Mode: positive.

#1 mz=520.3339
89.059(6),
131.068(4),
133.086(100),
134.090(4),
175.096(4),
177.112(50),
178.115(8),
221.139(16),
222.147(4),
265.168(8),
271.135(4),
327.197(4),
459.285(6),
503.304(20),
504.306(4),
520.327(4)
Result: [M+NH4]+ of C22H46O12, probably undecaethylene glycol, OCCOCCOCCOCCOCCOCCOCCOCCOCCOCCOCCO. A better scan would help confirm this. Confidence 0.81. It comes off at 3.9 min.
Candidates for C22H46O12 [M+NH4]+, with the chance of each: undecaethylene glycol, OCCOCCOCCOCCOCCOCCOCCOCCOCCOCCOCCO, p=0.81 | something else, p=0.19
Peaks: m/z 89.059 C4H9O2+ (piece *CCOCCO) | m/z 133.086 C6H13O3+ (piece *CCOCCOCCO) | m/z 177.112 C8H17O4+ (piece *CCOCCOCCOCCO) | m/z 221.139 C10H21O5+ (piece *CCOCCOCCOCCOCCO) | m/z 222.147 C13H20NO2+ | m/z 459.285 C20H43O11+ (piece *OCCOCCOCCOCCOCCOCCOCCOCCOCCOCCO) | m/z 503.304 C22H47O12+ loss of NH3 | m/z 520.327 C22H50NO12+ precursor

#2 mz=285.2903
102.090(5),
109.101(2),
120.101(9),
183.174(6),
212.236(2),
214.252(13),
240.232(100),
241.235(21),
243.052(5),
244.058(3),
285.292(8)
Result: [M+H]+ of C17H36N2O; probably N-[3-(Dimethylamino)propyl]dodecanamide, CCCCCCCCCCCC(=O)NCCCN(C)C or a near isomer. Confidence 0.88. It comes off at 6.4 min.
Candidates for C17H36N2O [M+H]+, with the chance of each: N-[3-(Dimethylamino)propyl]dodecanamide, CCCCCCCCCCCC(=O)NCCCN(C)C, p=0.88 | something else, p=0.12
Peaks: m/z 102.090 C5H12NO+ | m/z 183.174 C12H23O+ | m/z 214.252 C14H32N+ loss of C3H5NO | m/z 240.232 C15H30NO+ loss of C2H7N | m/z 285.292 C17H37N2O+ precursor

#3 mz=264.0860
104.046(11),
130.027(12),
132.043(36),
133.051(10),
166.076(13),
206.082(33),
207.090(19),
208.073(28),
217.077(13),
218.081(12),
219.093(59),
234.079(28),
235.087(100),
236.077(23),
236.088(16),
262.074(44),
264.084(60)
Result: Probably not a sample metabolite as such: calcium adduct ion, CaC11H18N3S+. Confidence 0.65. It comes off at 6.6 min.

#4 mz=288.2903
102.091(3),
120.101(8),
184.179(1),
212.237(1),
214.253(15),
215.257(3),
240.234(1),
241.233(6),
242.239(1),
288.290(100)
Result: [M]+ of C17H38NO2; a weak lead is 2,3-dihydroxypropyl-dodecyl-dimethylazanium, CCCCCCCCCCCC[N+](C)(C)CC(O)CO or something close to it. Confidence 0.66. It comes off at 6.4 min.
Candidates for C17H38NO2 [M]+, with the chance of each: 2,3-dihydroxypropyl-dodecyl-dimethylazanium, CCCCCCCCCCCC[N+](C)(C)CC(O)CO, p=0.66 | something else, p=0.34
Peaks: m/z 102.091 C5H12NO+ | m/z 120.101 C5H14NO2+ | m/z 212.237 C14H30N+ loss of C3H8O2 | m/z 214.253 C14H32N+ loss of C3H6O2 | m/z 240.234 C15H30NO+ loss of C2H8O | m/z 288.290 C17H38NO2+ precursor

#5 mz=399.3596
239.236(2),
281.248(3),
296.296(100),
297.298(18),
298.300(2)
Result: [M+H]+ of C23H46N2O3; probably pendecamaine, CCCCCCCCCCCCCCCC(=O)NCCC[N+](C)(C)CC(=O)[O-] or a near isomer. Confidence 0.80. It comes off at 7.9 min.
Candidates for C23H46N2O3 [M+H]+, with the chance of each: pendecamaine, CCCCCCCCCCCCCCCC(=O)NCCC[N+](C)(C)CC(=O)[O-], p=0.80 | something else, p=0.20
Peaks: m/z 296.296 C19H38NO+

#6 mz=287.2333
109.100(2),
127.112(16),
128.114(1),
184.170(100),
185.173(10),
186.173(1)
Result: [M+H]+ of C15H30N2O3, probably carboxymethyl-dimethyl-[3-(octanoylamino)propyl]azanium, CCCCCCCC(=O)NCCC[N+](C)(C)CC(=O)[O-]. Confidence 0.82. It comes off at 4.6 min.
Candidates for C15H30N2O3 [M+H]+, with the chance of each: carboxymethyl-dimethyl-[3-(octanoylamino)propyl]azanium, CCCCCCCC(=O)NCCC[N+](C)(C)CC(=O)[O-], p=0.82 | something else, p=0.18
Peaks: m/z 127.112 C8H15O+ (piece *C(=O)CCCCCCC) | m/z 184.170 C11H22NO+ (piece *CCCNC(=O)CCCCCCC)

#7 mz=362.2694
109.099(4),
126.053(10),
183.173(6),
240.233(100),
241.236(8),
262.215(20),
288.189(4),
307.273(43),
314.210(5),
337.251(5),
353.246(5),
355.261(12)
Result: Ion formula probably C20H37NNaO3+. This ion alone may not settle the call. Confidence 0.80. It comes off at 6.3 min.
Peaks: m/z 183.173 C12H23O+ | m/z 240.233 C15H30NO+

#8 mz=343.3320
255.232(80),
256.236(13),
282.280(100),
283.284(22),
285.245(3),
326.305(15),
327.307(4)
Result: Likely formula C20H42N2O2 ([M+H]+, ion C20H43N2O2+). Confidence 0.96. It comes off at 7.7 min.
Candidates for C20H42N2O2 [M+H]+, with the chance of each: N-[2-(2-hydroxyethylamino)ethyl]hexadecanamide, CCCCCCCCCCCCCCCC(=O)NCCNCCO, p=0.30 | CCCCCCCCCCCCCCCC(=O)N(CCN)CCO (in silico), p=0.09 | something else, p=0.61
Peaks: m/z 255.232 C16H31O2+ loss of C4H12N2 | m/z 282.280 C18H36NO+ loss of C2H7NO | m/z 326.305 C20H40NO2+ loss of NH3

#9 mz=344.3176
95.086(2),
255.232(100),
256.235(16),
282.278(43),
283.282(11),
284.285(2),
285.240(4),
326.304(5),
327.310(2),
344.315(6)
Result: Ion formula probably C20H42NO3+. Confidence 0.74. It comes off at 7.7 min.
Peaks: m/z 255.232 C16H31O2+ loss of C4H11NO | m/z 282.278 C18H36NO+ loss of C2H6O2 | m/z 326.304 C20H40NO2+ loss of H2O | m/z 344.315 C20H42NO3+ precursor

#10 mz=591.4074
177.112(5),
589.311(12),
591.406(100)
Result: Ion formula probably C31H59O10+. This ion alone may not settle the call. It comes off at 8.3 min.

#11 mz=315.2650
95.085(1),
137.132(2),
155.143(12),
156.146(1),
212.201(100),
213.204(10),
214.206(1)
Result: [M+H]+ of C17H34N2O3; best candidate, uncertain: 2-[3-(decanoylamino)propyl-dimethylazaniumyl]acetate, CCCCCCCCCC(=O)NCCC[N+](C)(C)CC(=O)[O-]. Confidence 0.54. It comes off at 5.5 min.
Candidates for C17H34N2O3 [M+H]+, with the chance of each: 2-[3-(decanoylamino)propyl-dimethylazaniumyl]acetate, CCCCCCCCCC(=O)NCCC[N+](C)(C)CC(=O)[O-], p=0.54 | something else, p=0.46
Peaks: m/z 155.143 C10H19O+ | m/z 212.201 C13H26NO+

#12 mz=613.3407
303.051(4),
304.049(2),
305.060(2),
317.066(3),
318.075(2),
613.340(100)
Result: Composition C26H54NaO14+; not identified further. This ion alone may not settle the call. It comes off at 4.2 min.

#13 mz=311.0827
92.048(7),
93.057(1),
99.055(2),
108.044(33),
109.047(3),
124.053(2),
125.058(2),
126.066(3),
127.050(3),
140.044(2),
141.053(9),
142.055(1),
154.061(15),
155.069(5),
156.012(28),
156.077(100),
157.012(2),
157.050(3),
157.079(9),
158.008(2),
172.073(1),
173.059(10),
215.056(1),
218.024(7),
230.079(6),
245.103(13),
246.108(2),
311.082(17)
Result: [M+H]+ of C12H14N4O4S, probably Sulfadimethoxine, COc1cc(NS(=O)(=O)c2ccc(N)cc2)nc(OC)n1. Confidence 0.78. It comes off at 4.9 min.
Candidates for C12H14N4O4S [M+H]+, with the chance of each: Sulfadimethoxine, COc1cc(NS(=O)(=O)c2ccc(N)cc2)nc(OC)n1, p=0.78 | sulphamoprine, COc1cc(OC)nc(NS(=O)(=O)c2ccc(N)cc2)n1, p=0.09 | Sulfadoxine, COc1ncnc(NS(=O)(=O)c2ccc(N)cc2)c1OC, p=0.05 | something else, p=0.08
Peaks: m/z 92.048 C6H6N+ (piece *c1ccc(N)cc1) | m/z 108.044 C6H6NO+ | m/z 154.061 C6H8N3O2+ (piece *Nc1cc(OC)nc(OC)n1) | m/z 155.069 C8H11O3+ | m/z 156.012 C6H6NO2S+ (piece *S(=O)(=O)c1ccc(N)cc1) | m/z 156.077 C6H10N3O2+ (piece *Nc1cc(OC)nc(OC)n1) | m/z 218.024 C6H8N3O4S+ (piece *S(=O)(=O)Nc1cc(OC)nc(OC)n1) | m/z 245.103 C12H13N4O2+ loss of H2O2S | m/z 311.082 C12H15N4O4S+ precursor

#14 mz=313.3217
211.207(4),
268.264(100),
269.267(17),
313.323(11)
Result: [M+H]+ of C19H40N2O; probably N-[3-(dimethylamino)propyl]tetradecanamide, CCCCCCCCCCCCCC(=O)NCCCN(C)C or a near isomer. Confidence 0.81. It comes off at 7.2 min.
Candidates for C19H40N2O [M+H]+, with the chance of each: N-[3-(dimethylamino)propyl]tetradecanamide, CCCCCCCCCCCCCC(=O)NCCCN(C)C, p=0.81 | something else, p=0.19
Peaks: m/z 211.207 C14H27O+ | m/z 268.264 C17H34NO+ loss of C2H7N | m/z 313.323 C19H41N2O+ precursor

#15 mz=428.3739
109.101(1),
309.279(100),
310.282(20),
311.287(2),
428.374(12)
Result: [M]+ of C25H50NO4; a weak lead is CCCCCCCCC=CCCCCCCCC(=O)OCC[N+](C)(CCO)CCO or something close to it. Confidence 0.59. It comes off at 8.3 min.
Candidates for C25H50NO4 [M]+, with the chance of each: CCCCCCCCC=CCCCCCCCC(=O)OCC[N+](C)(CCO)CCO, p=0.59 | something else, p=0.41
Peaks: m/z 309.279 C20H37O2+ | m/z 428.374 C25H50NO4+ precursor

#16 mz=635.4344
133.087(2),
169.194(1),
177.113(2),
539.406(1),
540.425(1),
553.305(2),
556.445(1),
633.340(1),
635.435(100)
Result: Composition C31H64NaO11+; not identified further. This ion alone may not settle the call. It comes off at 8.2 min.

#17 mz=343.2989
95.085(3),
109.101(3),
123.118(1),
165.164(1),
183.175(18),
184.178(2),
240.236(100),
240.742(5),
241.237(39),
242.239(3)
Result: Composition C19H39N2O3+; not identified further. This ion alone may not settle the call. Much of the strong signal is not assigned to this ion. It comes off at 6.3 min.

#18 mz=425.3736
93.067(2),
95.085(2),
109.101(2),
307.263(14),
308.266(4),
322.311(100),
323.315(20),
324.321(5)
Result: [M+H]+ of C25H48N2O3; a weak lead is CCCCCCCCC=CCCCCCCCC(=O)NCCC[N+](C)(C)CC(=O)[O-] or something close to it. Confidence 0.69. It comes off at 8.0 min.
Candidates for C25H48N2O3 [M+H]+, with the chance of each: CCCCCCCCC=CCCCCCCCC(=O)NCCC[N+](C)(C)CC(=O)[O-], p=0.69 | something else, p=0.31
Peaks: m/z 307.263 C20H35O2+ | m/z 322.311 C21H40NO+

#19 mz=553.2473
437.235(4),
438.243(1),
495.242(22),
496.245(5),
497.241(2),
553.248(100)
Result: Formula candidates: C32H38KN2O4+, score 0.13. It comes off at 4.0 min.

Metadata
Species named by the depositors: Homo sapiens
Mass spectrometer: maXis
Material: child mattress dust
Health: no asthma
Study: Mattress Dust
MassIVE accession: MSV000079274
